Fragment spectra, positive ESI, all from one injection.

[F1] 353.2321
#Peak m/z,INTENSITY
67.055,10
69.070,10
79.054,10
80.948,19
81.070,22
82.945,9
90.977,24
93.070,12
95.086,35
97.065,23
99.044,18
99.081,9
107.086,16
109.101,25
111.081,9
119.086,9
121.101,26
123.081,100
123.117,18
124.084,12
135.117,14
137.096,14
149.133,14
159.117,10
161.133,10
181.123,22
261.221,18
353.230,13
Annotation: C20H33O5+; most likely C20H32O5 as [M+H]+. No structure assigned. It comes off at 303 s.
Fragment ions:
  353.230 C20H33O5+ precursor
  261.221 C18H29O+ loss of C2H4O4
  181.123 C11H17O2+ loss of C9H16O3
  161.133 C12H17+ loss of C8H16O5
  159.117 C12H15+ loss of C8H18O5
  149.133 C11H17+
  135.117 C10H15+
  123.117 C9H15+
  119.086 C9H11+
  111.081 C7H11O+
  109.101 C8H13+
  107.086 C8H11+
  99.081 C6H11O+
  99.044 C5H7O2+
  97.065 C6H9O+
  95.086 C7H11+
  93.070 C7H9+
  81.070 C6H9+
  79.054 C6H7+
  69.070 C5H9+
  67.055 C5H7+

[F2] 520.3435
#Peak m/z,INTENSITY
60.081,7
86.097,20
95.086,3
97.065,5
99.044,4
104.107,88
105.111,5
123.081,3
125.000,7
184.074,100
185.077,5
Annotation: C26H51NO7P+; most likely C26H50NO7P as [M+H]+. No structure assigned. It comes off at 304 s.
Fragment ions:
  184.074 C5H15NO4P+
  125.000 C2H6O4P+
  104.107 C5H14NO+
  97.065 C6H9O+
  86.097 C5H12N+
  60.081 C3H10N+

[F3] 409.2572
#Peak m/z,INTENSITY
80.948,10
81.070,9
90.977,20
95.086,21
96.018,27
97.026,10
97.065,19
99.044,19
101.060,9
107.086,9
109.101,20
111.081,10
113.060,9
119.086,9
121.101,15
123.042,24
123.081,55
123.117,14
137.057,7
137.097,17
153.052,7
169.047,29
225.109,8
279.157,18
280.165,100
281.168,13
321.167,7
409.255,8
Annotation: C21H38NaO6+; most likely C21H38O6 as [M+Na]+. No structure assigned. This ion alone may not settle the call. It comes off at 304 s.
Fragment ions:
  409.255 C21H38NaO6+ precursor
  321.167 C16H26NaO5+ loss of C5H12O
  279.157 C14H24NaO4+ loss of C7H14O2
  225.109 C10H18NaO4+ loss of C11H20O2
  169.047 C6H10NaO4+
  153.052 C6H10NaO3+
  137.057 C6H10NaO2+
  123.117 C9H15+
  123.042 C5H8NaO2+
  119.086 C9H11+
  113.060 C6H9O2+
  111.081 C7H11O+
  109.101 C8H13+
  107.086 C8H11+
  101.060 C5H9O2+
  99.044 C5H7O2+
  97.065 C6H9O+
  97.026 C3H6NaO2+
  95.086 C7H11+
  81.070 C6H9+

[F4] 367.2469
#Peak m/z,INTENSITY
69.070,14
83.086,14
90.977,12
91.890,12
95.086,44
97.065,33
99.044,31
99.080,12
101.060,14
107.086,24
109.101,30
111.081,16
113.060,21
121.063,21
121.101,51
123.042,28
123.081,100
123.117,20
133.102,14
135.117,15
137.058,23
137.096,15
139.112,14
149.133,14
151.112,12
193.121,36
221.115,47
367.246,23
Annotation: Best ion formula, uncertain: C21H35O5+. It comes off at 305 s.
Fragment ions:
  367.246 C21H35O5+ precursor
  151.112 C10H15O+
  149.133 C11H17+
  139.112 C9H15O+
  135.117 C10H15+
  133.102 C10H13+
  123.117 C9H15+
  113.060 C6H9O2+
  111.081 C7H11O+
  109.101 C8H13+
  107.086 C8H11+
  101.060 C5H9O2+
  99.080 C6H11O+
  99.044 C5H7O2+
  97.065 C6H9O+
  95.086 C7H11+
  83.086 C6H11+
  69.070 C5H9+

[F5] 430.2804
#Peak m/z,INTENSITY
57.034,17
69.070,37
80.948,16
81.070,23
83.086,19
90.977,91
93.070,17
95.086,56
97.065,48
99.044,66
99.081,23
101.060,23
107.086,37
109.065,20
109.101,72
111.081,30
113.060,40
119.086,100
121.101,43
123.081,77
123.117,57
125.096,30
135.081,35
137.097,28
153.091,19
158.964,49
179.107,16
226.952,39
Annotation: Best ion formula, uncertain: C22H40NO7+. It comes off at 305 s.
Fragment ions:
  179.107 C11H15O2+
  153.091 C9H13O2+
  135.081 C9H11O+
  125.096 C8H13O+
  123.117 C9H15+
  119.086 C9H11+
  113.060 C6H9O2+
  111.081 C7H11O+
  109.101 C8H13+
  109.065 C7H9O+
  107.086 C8H11+
  101.060 C5H9O2+
  99.081 C6H11O+
  99.044 C5H7O2+
  97.065 C6H9O+
  95.086 C7H11+
  93.070 C7H9+
  83.086 C6H11+
  81.070 C6H9+
  69.070 C5H9+
  57.034 C3H5O+

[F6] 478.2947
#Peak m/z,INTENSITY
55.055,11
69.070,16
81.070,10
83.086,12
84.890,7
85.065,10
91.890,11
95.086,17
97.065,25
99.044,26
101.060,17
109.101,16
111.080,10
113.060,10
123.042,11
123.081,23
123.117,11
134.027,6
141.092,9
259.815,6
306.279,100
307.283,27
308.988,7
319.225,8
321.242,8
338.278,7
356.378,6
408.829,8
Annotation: C23H45NO7P+; most likely C23H44NO7P as [M+H]+. No structure assigned. This scan alone may not settle the call. It comes off at 306 s.
Fragment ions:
  321.242 C20H33O3+ loss of C3H12NO4P
  306.279 C20H36NO+ loss of C3H9O6P
  141.092 C8H13O2+
  123.117 C9H15+
  113.060 C6H9O2+
  111.080 C7H11O+
  109.101 C8H13+
  101.060 C5H9O2+
  99.044 C5H7O2+
  97.065 C6H9O+
  95.086 C7H11+
  85.065 C5H9O+
  83.086 C6H11+
  81.070 C6H9+
  69.070 C5H9+
  55.055 C4H7+

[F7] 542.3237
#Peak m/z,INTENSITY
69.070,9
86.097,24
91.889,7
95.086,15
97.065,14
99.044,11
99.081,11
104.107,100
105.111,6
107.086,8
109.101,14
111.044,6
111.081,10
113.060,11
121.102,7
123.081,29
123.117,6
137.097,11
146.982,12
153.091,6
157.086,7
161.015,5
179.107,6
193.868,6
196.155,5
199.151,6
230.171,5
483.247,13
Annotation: A weak lead: LPC 18:2, C26H50NO7P, [M+Na]+. This ion alone may not settle the call. It comes off at 307 s.
Fragment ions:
  483.247 C23H41NaO7P+ loss of C3H9N
  179.107 C11H15O2+
  157.086 C8H13O3+
  153.091 C9H13O2+
  146.982 C2H5NaO4P+
  123.117 C9H15+
  113.060 C6H9O2+
  111.081 C7H11O+
  111.044 C6H7O2+
  109.101 C8H13+
  107.086 C8H11+
  104.107 C5H14NO+
  99.081 C6H11O+
  99.044 C5H7O2+
  97.065 C6H9O+
  95.086 C7H11+
  86.097 C5H12N+
  69.070 C5H9+

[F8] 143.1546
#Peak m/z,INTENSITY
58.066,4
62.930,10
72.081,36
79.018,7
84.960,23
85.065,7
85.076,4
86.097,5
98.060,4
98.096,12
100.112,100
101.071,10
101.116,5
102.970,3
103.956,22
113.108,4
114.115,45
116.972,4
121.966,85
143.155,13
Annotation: C8H19N2+; most likely C8H18N2 as [M+H]+. No structure assigned. It comes off at 308 s.
Fragment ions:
  143.155 C8H19N2+ precursor
  113.108 C6H13N2+ loss of C2H6
  100.112 C6H14N+ loss of C2H5N
  98.096 C6H12N+ loss of C2H7N
  86.097 C5H12N+ loss of C3H7N
  72.081 C4H10N+ loss of C4H9N
  58.066 C3H8N+ loss of C5H11N

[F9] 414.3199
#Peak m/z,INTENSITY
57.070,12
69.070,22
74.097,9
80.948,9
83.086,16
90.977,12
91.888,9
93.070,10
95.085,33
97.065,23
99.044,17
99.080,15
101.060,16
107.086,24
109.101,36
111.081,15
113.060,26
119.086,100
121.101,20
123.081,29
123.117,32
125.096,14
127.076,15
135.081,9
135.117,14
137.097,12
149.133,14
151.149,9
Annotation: C23H44NO5+; most likely C23H40O5 as [M+NH4]+. No structure assigned. It comes off at 308 s.
Fragment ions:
  151.149 C11H19+
  149.133 C11H17+
  135.117 C10H15+
  135.081 C9H11O+
  127.076 C7H11O2+
  125.096 C8H13O+
  123.117 C9H15+
  119.086 C9H11+
  113.060 C6H9O2+
  111.081 C7H11O+
  109.101 C8H13+
  107.086 C8H11+
  101.060 C5H9O2+
  99.080 C6H11O+
  99.044 C5H7O2+
  97.065 C6H9O+
  95.085 C7H11+
  93.070 C7H9+
  83.086 C6H11+
  69.070 C5H9+
  57.070 C4H9+

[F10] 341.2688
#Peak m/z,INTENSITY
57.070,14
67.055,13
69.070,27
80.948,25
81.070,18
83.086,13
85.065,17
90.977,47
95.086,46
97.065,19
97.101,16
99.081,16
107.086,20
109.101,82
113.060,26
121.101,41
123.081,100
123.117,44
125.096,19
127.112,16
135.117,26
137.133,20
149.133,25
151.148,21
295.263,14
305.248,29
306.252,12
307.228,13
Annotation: C20H37O4+; most likely C20H36O4 as [M+H]+. No structure assigned. It comes off at 310 s.
Fragment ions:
  307.228 C19H31O3+ loss of CH6O
  305.248 C20H33O2+ loss of 2 H2O
  295.263 C19H35O2+ loss of CH2O2
  151.148 C11H19+ loss of C9H18O4
  149.133 C11H17+ loss of C9H20O4
  137.133 C10H17+
  135.117 C10H15+
  127.112 C8H15O+
  125.096 C8H13O+
  123.117 C9H15+
  113.060 C6H9O2+
  109.101 C8H13+
  107.086 C8H11+
  99.081 C6H11O+
  97.101 C7H13+
  97.065 C6H9O+
  95.086 C7H11+
  85.065 C5H9O+
  83.086 C6H11+
  81.070 C6H9+
  69.070 C5H9+
  67.055 C5H7+
  57.070 C4H9+

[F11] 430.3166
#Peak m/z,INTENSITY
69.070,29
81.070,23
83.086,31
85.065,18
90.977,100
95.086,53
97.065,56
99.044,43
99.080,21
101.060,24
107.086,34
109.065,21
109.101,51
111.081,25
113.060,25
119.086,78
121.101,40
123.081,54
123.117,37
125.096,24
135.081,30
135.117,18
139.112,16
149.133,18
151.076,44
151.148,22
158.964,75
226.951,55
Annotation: Best ion formula, uncertain: C23H44NO6+. The call may need more than this one scan. It comes off at 310 s.
Fragment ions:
  151.148 C11H19+
  151.076 C9H11O2+
  149.133 C11H17+
  139.112 C9H15O+
  135.117 C10H15+
  135.081 C9H11O+
  125.096 C8H13O+
  123.117 C9H15+
  119.086 C9H11+
  113.060 C6H9O2+
  111.081 C7H11O+
  109.101 C8H13+
  109.065 C7H9O+
  107.086 C8H11+
  101.060 C5H9O2+
  99.080 C6H11O+
  99.044 C5H7O2+
  97.065 C6H9O+
  95.086 C7H11+
  85.065 C5H9O+
  83.086 C6H11+
  81.070 C6H9+
  69.070 C5H9+

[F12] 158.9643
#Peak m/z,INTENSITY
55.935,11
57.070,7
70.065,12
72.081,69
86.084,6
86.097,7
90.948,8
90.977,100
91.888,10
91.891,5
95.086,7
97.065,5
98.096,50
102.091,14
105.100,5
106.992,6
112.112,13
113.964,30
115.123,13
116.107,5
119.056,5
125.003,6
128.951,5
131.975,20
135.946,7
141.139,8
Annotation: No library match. Formula: undetermined. It comes off at 311 s.

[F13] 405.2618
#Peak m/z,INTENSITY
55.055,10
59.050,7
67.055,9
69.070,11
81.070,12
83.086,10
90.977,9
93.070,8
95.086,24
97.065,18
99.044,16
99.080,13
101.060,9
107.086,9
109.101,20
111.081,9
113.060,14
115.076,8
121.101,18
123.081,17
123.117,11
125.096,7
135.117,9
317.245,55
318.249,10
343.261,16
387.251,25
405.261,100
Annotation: C22H38NaO5+; most likely C22H38O5 as [M+Na]+. No structure assigned. It comes off at 314 s.
Fragment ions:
  405.261 C22H38NaO5+ precursor
  387.251 C22H36NaO4+ loss of H2O
  343.261 C21H36NaO2+ loss of CH2O3
  317.245 C19H34NaO2+ loss of C3H4O3
  135.117 C10H15+
  125.096 C8H13O+
  123.117 C9H15+
  115.076 C6H11O2+
  113.060 C6H9O2+
  111.081 C7H11O+
  109.101 C8H13+
  107.086 C8H11+
  101.060 C5H9O2+
  99.080 C6H11O+
  99.044 C5H7O2+
  97.065 C6H9O+
  95.086 C7H11+
  93.070 C7H9+
  83.086 C6H11+
  81.070 C6H9+
  69.070 C5H9+
  67.055 C5H7+
  59.050 C3H7O+
  55.055 C4H7+

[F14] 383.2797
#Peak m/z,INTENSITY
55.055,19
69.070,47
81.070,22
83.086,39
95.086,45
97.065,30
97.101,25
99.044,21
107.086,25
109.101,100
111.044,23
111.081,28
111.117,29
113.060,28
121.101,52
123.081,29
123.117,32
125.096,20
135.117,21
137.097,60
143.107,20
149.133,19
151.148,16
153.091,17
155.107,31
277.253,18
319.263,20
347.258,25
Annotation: C22H39O5+; most likely C22H38O5 as [M+H]+. No structure assigned. It comes off at 314 s.
Fragment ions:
  347.258 C22H35O3+ loss of 2 H2O
  319.263 C21H35O2+ loss of CH2O2 + H2O
  277.253 C19H33O+ loss of C3H6O4
  155.107 C9H15O2+
  153.091 C9H13O2+
  151.148 C11H19+
  149.133 C11H17+
  143.107 C8H15O2+
  135.117 C10H15+
  125.096 C8H13O+
  123.117 C9H15+
  113.060 C6H9O2+
  111.117 C8H15+
  111.081 C7H11O+
  111.044 C6H7O2+
  109.101 C8H13+
  107.086 C8H11+
  99.044 C5H7O2+
  97.101 C7H13+
  97.065 C6H9O+
  95.086 C7H11+
  83.086 C6H11+
  81.070 C6H9+
  69.070 C5H9+
  55.055 C4H7+

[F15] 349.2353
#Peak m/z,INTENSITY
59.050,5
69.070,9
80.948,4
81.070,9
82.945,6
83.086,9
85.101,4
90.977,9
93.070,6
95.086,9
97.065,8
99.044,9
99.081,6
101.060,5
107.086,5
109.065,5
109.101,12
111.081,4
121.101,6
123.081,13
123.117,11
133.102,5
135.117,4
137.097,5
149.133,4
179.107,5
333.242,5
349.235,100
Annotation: C19H34NaO4+; most likely C19H34O4 as [M+Na]+. No structure assigned. This ion alone may not settle the call. It comes off at 314 s.
Fragment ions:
  349.235 C19H34NaO4+ precursor
  179.107 C11H15O2+ loss of C8H19NaO2
  149.133 C11H17+
  135.117 C10H15+
  133.102 C10H13+
  123.117 C9H15+
  111.081 C7H11O+
  109.101 C8H13+
  109.065 C7H9O+
  107.086 C8H11+
  101.060 C5H9O2+
  99.081 C6H11O+
  99.044 C5H7O2+
  97.065 C6H9O+
  95.086 C7H11+
  93.070 C7H9+
  85.101 C6H13+
  83.086 C6H11+
  81.070 C6H9+
  69.070 C5H9+
  59.050 C3H7O+

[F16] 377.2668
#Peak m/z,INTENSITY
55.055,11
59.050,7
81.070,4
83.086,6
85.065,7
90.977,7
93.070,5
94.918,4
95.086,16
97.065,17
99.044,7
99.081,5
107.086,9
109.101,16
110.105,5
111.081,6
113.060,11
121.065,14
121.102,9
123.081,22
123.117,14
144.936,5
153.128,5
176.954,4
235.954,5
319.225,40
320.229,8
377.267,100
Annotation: Best ion formula, uncertain: C21H38NaO4+. This scan alone may not settle the call. It comes off at 315 s.
Fragment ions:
  377.267 C21H38NaO4+ precursor
  319.225 C18H32NaO3+ loss of C3H6O
  153.128 C10H17O+
  123.117 C9H15+
  121.065 C8H9O+
  113.060 C6H9O2+
  111.081 C7H11O+
  109.101 C8H13+
  107.086 C8H11+
  99.081 C6H11O+
  99.044 C5H7O2+
  97.065 C6H9O+
  95.086 C7H11+
  93.070 C7H9+
  85.065 C5H9O+
  83.086 C6H11+
  81.070 C6H9+
  59.050 C3H7O+
  55.055 C4H7+

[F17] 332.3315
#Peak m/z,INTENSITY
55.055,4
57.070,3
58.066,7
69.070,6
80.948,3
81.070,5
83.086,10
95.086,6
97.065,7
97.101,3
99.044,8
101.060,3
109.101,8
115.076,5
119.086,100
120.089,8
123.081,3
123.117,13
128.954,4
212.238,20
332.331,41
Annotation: [M]+ of C23H42N; a weak lead is dodecyl-[(4-ethylphenyl)methyl]-dimethylazanium, CCCCCCCCCCCC[N+](C)(C)Cc1ccc(CC)cc1 or something close to it. It comes off at 316 s.
Possible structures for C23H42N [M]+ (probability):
  dodecyl-[(4-ethylphenyl)methyl]-dimethylazanium, CCCCCCCCCCCC[N+](C)(C)Cc1ccc(CC)cc1: 0.35
  none of these: 0.65
Fragment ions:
  332.331 C23H42N+ precursor
  212.238 C14H30N+ loss of C9H12
  123.117 C9H15+
  119.086 C9H11+
  109.101 C8H13+
  95.086 C7H11+
  83.086 C6H11+
  81.070 C6H9+
  69.070 C5H9+
  58.066 C3H8N+

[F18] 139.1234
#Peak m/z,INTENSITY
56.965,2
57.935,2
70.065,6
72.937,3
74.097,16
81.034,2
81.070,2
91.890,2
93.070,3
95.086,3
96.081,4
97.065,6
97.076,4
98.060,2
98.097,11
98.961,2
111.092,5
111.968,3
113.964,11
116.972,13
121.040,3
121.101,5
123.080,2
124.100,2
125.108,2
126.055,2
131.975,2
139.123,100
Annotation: Best ion formula, uncertain: C8H15N2+. The call may need more than this one scan. It comes off at 320 s.

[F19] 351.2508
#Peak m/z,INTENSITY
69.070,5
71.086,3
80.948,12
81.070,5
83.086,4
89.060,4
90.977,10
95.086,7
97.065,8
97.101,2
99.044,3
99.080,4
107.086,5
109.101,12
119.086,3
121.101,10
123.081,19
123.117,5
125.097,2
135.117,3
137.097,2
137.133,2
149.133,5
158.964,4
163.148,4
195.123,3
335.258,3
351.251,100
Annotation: C19H36NaO4+; most likely C19H36O4 as [M+Na]+. No structure assigned. This ion alone may not settle the call. It comes off at 321 s.
Fragment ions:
  351.251 C19H36NaO4+ precursor
  163.148 C12H19+ loss of C7H17NaO4
  149.133 C11H17+
  137.133 C10H17+
  135.117 C10H15+
  125.097 C8H13O+
  123.117 C9H15+
  119.086 C9H11+
  109.101 C8H13+
  107.086 C8H11+
  99.080 C6H11O+
  99.044 C5H7O2+
  97.101 C7H13+
  97.065 C6H9O+
  95.086 C7H11+
  83.086 C6H11+
  81.070 C6H9+
  71.086 C5H11+
  69.070 C5H9+

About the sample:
Organism or sample type: Mus musculus
MS platform: Q Exactive
Treatment: mono-colonized with Enterococcus faecalis
Material: feces
Data set: Mono-Colonized GF Reporter Mice
Tags: Germ-free, Mouse
